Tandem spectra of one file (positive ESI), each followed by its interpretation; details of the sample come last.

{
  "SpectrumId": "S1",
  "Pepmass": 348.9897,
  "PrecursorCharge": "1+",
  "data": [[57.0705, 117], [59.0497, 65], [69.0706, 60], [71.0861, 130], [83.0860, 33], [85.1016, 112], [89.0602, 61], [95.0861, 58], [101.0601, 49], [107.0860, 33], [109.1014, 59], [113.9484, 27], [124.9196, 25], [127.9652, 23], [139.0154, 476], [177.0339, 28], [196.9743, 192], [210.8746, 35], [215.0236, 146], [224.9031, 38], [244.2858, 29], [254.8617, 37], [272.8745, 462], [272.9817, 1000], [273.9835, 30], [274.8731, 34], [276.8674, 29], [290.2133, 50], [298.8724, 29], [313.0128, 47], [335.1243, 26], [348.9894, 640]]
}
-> [M+Na]+ of C9H18Cl3O4P; probably Tris(1-chloro-2-propyl)phosphate, CC(CCl)OP(=O)(OC(C)CCl)OC(C)CCl or a near isomer. Class: Organic phosphoric acids and derivatives. (p = 0.80). Retention time: 15.3 min.
Fragment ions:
57.0705 C4H9+
59.0497 C3H7O+
69.0706 C5H9+
71.0861 C5H11+
85.1016 C6H13+
95.0861 C7H11+
109.1014 C8H13+
272.9817 C6H13Cl2NaO4P+
348.9894 C9H18Cl3NaO4P+ (precursor)
Structure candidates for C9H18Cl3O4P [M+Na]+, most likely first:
Tris(1-chloro-2-propyl)phosphate, CC(CCl)OP(=O)(OC(C)CCl)OC(C)CCl (0.47)
Tris(3-chloropropyl) phosphate, O=P(OCCCCl)(OCCCCl)OCCCCl (0.09)
Tris(2-chloropropyl) phosphate, CC(Cl)COP(=O)(OCC(C)Cl)OCC(C)Cl (0.06)
bis(1-chloropropan-2-yl) 2-chloropropyl phosphate, CC(Cl)COP(=O)(OC(C)CCl)OC(C)CCl (0.05)
not listed (0.33)

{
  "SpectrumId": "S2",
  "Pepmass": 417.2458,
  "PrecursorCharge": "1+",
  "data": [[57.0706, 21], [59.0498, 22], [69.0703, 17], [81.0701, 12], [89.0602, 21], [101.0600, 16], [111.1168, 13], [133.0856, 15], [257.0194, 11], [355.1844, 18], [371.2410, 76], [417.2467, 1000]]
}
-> Tentative composition C19H38NaO8+. This scan alone may not settle the call. (p = 0.69). Retention time: 15.3 min.
Fragment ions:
57.0706 C4H9+
59.0498 C3H7O+
69.0703 C5H9+
81.0701 C6H9+
89.0602 C4H9O2+
101.0600 C5H9O2+
111.1168 C8H15+
133.0856 C6H13O3+
371.2410 C18H36NaO6+
417.2467 C19H38NaO8+ (precursor)

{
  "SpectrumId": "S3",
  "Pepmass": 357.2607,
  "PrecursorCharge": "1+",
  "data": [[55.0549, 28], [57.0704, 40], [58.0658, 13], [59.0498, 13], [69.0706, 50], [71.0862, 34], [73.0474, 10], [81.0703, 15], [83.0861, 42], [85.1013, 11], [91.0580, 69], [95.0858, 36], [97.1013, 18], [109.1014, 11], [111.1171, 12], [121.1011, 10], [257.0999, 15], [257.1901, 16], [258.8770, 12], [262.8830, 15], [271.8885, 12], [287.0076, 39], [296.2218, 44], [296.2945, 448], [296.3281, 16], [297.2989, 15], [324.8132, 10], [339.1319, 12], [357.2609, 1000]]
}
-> Fragments with one fitting formula: 95.0858 C7H11+, 83.0861 C6H11+, 71.0862 C5H11+, 69.0706 C5H9+, 57.0704 C4H9+, 55.0549 C4H7+. Retention time: 15.5 min.

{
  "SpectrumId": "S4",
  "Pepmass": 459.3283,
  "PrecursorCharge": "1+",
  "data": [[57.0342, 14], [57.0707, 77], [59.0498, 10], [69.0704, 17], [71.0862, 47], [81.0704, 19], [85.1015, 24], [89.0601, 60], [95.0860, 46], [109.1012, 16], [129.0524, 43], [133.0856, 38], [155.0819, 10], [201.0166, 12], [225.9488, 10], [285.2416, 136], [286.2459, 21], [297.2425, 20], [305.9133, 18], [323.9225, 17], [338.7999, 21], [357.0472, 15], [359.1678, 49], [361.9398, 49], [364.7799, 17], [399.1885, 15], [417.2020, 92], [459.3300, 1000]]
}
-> Ion C23H48NaO7+, likely [M+Na]+ of C23H48O7; structure open. Retention time: 15.5 min.

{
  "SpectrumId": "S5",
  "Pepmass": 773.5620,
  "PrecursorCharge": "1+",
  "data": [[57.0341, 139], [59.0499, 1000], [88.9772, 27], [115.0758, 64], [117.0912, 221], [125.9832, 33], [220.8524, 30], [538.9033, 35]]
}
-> [M+H]+ of C39H80O14, probably CC(O)COC(C)COC(C)COC(C)COC(C)COC(C)COC(C)COC(C)COC(C)COC(C)COC(C)COC(C)COC(C)CO. Class: Organooxygen compounds. (p = 0.77). Retention time: 15.6 min.
Fragment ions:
57.0341 C3H5O+
59.0499 C3H7O+
115.0758 C6H11O2+
117.0912 C6H13O2+
Structure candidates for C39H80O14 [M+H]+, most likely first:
CC(O)COC(C)COC(C)COC(C)COC(C)COC(C)COC(C)COC(C)COC(C)COC(C)COC(C)COC(C)COC(C)CO (0.77)
not listed (0.23)

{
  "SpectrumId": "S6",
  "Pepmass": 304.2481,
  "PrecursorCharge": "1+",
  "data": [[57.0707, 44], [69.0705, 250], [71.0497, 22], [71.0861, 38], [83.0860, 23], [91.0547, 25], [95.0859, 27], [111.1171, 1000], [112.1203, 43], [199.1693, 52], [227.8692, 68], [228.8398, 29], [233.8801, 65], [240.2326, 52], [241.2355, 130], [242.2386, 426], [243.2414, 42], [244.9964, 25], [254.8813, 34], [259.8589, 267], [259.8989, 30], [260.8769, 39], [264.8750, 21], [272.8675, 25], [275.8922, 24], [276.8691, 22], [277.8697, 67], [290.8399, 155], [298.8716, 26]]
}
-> Tentatively 2,2,4-Trimethyl-1,3-pentadienol diisobutyrate, CC(C)C(=O)OCC(C)(C)C(OC(=O)C(C)C)C(C)C (C16H30O4, [M+NH4]+). (p = 0.69). Retention time: 15.6 min.
Fragment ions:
57.0707 C4H9+
69.0705 C5H9+
111.1171 C8H15+
199.1693 C12H23O2+
240.2326 C15H30NO+
Structure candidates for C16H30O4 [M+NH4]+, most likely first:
2,2,4-Trimethyl-1,3-pentadienol diisobutyrate, CC(C)C(=O)OCC(C)(C)C(OC(=O)C(C)C)C(C)C (0.69)
(3-butanoyloxy-2,2,4-trimethylpentyl) butanoate, CCCC(=O)OCC(C)(C)C(OC(=O)CCC)C(C)C (0.05)
not listed (0.26)

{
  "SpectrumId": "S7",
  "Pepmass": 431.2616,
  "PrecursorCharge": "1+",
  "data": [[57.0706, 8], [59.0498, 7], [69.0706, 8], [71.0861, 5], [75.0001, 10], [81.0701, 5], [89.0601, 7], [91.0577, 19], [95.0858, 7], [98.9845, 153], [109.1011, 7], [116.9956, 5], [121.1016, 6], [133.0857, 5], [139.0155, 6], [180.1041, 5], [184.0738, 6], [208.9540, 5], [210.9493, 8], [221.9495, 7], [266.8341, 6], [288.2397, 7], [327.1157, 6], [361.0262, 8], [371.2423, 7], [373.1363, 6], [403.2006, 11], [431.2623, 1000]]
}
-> Tentative composition C20H40NaO8+. This ion alone may not settle the call. (p = 0.89). Retention time: 15.7 min.
Fragment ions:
57.0706 C4H9+
59.0498 C3H7O+
69.0706 C5H9+
89.0601 C4H9O2+
95.0858 C7H11+
109.1011 C8H13+
121.1016 C9H13+
371.2423 C18H36NaO6+
431.2623 C20H40NaO8+ (precursor)

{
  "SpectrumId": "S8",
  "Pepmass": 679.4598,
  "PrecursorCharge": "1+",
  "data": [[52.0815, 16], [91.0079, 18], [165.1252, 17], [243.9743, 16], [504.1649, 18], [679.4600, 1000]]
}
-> Tentative composition C33H68NaO12+. This ion alone may not settle the call. Retention time: 15.7 min.

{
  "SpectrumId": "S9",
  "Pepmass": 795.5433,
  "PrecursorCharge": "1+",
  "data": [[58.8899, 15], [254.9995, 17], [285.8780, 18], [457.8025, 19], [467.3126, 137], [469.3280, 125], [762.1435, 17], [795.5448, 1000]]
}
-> Tentative composition C39H80NaO14+. This ion alone may not settle the call. Retention time: 15.9 min.

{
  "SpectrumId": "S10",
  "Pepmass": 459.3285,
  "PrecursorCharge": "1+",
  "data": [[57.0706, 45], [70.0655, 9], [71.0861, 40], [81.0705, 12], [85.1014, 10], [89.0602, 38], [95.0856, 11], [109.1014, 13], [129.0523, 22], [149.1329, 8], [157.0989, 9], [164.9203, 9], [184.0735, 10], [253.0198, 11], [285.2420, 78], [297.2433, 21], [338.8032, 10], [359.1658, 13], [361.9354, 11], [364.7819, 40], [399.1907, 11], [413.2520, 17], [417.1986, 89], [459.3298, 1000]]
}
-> Ion C23H48NaO7+, likely [M+Na]+ of C23H48O7; structure open. (p = 0.75). Retention time: 15.9 min.
Fragment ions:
57.0706 C4H9+
71.0861 C5H11+
81.0705 C6H9+
85.1014 C6H13+
89.0602 C4H9O2+
95.0856 C7H11+
109.1014 C8H13+
129.0523 C4H10NaO3+
149.1329 C11H17+
285.2420 C17H33O3+
459.3298 C23H48NaO7+ (precursor)

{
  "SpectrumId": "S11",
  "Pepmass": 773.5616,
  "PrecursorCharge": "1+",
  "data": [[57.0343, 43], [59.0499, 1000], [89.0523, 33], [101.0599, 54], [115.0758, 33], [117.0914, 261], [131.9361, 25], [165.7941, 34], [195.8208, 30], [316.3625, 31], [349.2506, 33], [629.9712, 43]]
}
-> [M+H]+ of C39H80O14, probably CC(O)COC(C)COC(C)COC(C)COC(C)COC(C)COC(C)COC(C)COC(C)COC(C)COC(C)COC(C)COC(C)CO. Class: Organooxygen compounds. (p = 0.77). Retention time: 16.0 min.
Fragment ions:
57.0343 C3H5O+
59.0499 C3H7O+
101.0599 C5H9O2+
117.0914 C6H13O2+
Structure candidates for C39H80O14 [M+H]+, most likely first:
CC(O)COC(C)COC(C)COC(C)COC(C)COC(C)COC(C)COC(C)COC(C)COC(C)COC(C)COC(C)COC(C)CO (0.77)
not listed (0.23)

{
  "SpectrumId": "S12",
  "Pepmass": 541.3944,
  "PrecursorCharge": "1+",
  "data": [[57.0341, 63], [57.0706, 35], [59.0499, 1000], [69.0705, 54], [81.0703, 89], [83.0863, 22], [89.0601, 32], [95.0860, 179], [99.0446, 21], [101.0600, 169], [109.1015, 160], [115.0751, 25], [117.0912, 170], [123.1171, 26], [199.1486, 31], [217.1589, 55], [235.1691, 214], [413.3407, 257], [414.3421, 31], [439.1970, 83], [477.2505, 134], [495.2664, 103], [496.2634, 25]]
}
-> [M+H]+ of C27H56O10, probably PPG (9), CC(O)COC(C)COC(C)COC(C)COC(C)COC(C)COC(C)COC(C)COC(C)CO. Class: Organooxygen compounds. This scan alone may not settle the call. (p = 0.72). Retention time: 16.0 min.
Fragment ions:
57.0341 C3H5O+
59.0499 C3H7O+
69.0705 C5H9+
81.0703 C6H9+
95.0860 C7H11+
101.0600 C5H9O2+
109.1015 C8H13+
117.0912 C6H13O2+
217.1589 C15H21O+
235.1691 C15H23O2+
Structure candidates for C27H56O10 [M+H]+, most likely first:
PPG (9), CC(O)COC(C)COC(C)COC(C)COC(C)COC(C)COC(C)COC(C)COC(C)CO (0.72)
not listed (0.28)

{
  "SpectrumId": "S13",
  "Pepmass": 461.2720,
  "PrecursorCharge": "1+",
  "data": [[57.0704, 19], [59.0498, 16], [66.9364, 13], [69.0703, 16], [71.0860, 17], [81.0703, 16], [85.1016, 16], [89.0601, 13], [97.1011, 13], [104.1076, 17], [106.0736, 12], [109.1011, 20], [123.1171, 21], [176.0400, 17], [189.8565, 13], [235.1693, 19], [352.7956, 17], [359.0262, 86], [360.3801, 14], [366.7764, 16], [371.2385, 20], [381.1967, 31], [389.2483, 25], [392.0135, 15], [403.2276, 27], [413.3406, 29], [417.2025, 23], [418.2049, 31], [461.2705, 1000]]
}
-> Likely siloxane background ion. This scan alone may not settle the call. (p = 0.93). Retention time: 16.0 min.

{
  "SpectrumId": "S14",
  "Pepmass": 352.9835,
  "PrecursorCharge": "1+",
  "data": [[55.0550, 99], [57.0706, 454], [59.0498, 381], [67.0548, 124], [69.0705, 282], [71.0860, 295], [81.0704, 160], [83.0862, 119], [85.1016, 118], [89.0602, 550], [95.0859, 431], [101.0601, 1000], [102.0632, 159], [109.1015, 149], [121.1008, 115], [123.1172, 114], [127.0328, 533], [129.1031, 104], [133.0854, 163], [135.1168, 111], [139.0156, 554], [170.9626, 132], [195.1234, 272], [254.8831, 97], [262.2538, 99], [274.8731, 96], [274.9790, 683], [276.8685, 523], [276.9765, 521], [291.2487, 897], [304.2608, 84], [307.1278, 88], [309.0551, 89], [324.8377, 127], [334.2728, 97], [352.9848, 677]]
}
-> Fragments with one fitting formula: 135.1168 C10H15+, 129.1031 C6H13N2O+, 123.1172 C9H15+, 121.1008 C9H13+, 109.1015 C8H13+, 101.0601 C5H9O2+, 95.0859 C7H11+, 89.0602 C4H9O2+, 85.1016 C6H13+, 83.0862 C6H11+, 81.0704 C6H9+, 71.0860 C5H11+, 69.0705 C5H9+, 67.0548 C5H7+, 59.0498 C3H7O+, 57.0706 C4H9+, 55.0550 C4H7+. Possible markers: 89.0602 (polyethylene glycol unit). Retention time: 16.0 min.

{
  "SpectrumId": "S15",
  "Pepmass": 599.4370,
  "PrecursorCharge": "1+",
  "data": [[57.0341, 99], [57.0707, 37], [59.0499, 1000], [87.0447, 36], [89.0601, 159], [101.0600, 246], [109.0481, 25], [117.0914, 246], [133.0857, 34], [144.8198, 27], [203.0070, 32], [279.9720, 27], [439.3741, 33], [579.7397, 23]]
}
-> [M+H]+ of C30H62O11; a weak lead is CC(O)COC(C)COC(C)COC(C)COC(C)COCC(C)OCC(C)OCC(C)OCC(C)OCC(C)O or something close to it. Class: Organooxygen compounds. (p = 0.52). Retention time: 16.3 min.
Fragment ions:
57.0341 C3H5O+
59.0499 C3H7O+
89.0601 C4H9O2+
101.0600 C5H9O2+
117.0914 C6H13O2+
Structure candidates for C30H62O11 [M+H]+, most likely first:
PPG (10), CC(O)COC(C)COC(C)COC(C)COC(C)COC(C)COC(C)COC(C)COC(C)COC(C)CO (0.30)
CC(O)COC(C)COC(C)COC(C)COC(C)COCC(C)OCC(C)OCC(C)OCC(C)OCC(C)O (0.13)
not listed (0.57)

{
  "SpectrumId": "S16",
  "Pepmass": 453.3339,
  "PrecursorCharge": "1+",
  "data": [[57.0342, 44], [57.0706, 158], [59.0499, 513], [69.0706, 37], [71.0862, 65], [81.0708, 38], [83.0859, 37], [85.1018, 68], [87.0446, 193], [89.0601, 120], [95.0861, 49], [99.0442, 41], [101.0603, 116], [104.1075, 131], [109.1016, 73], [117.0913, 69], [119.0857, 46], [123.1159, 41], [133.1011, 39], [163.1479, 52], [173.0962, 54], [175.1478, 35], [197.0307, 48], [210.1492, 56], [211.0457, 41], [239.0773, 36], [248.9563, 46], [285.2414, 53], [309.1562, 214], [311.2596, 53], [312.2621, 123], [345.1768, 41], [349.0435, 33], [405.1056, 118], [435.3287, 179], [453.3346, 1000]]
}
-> Fragments with one fitting formula: 163.1479 C12H19+, 133.1011 C10H13+, 119.0857 C9H11+, 117.0913 C6H13O2+, 109.1016 C8H13+, 104.1075 C5H14NO+, 101.0603 C5H9O2+, 99.0442 C5H7O2+, 95.0861 C7H11+, 89.0601 C4H9O2+, 87.0446 C4H7O2+, 85.1018 C6H13+, 83.0859 C6H11+, 71.0862 C5H11+, 69.0706 C5H9+, 59.0499 C3H7O+, 57.0706 C4H9+, 57.0342 C3H5O+. Possible markers: 104.1075 (choline), 89.0601 (polyethylene glycol unit). Retention time: 16.3 min.

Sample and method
Sample origin: Bathymodiolus azoricus
Instrument: Q Exactive
Preparation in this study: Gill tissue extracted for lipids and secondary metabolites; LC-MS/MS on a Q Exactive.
Run details: material: gill tissue
Title: Bathymodiolus comp
Tags: metabolomics
Accession: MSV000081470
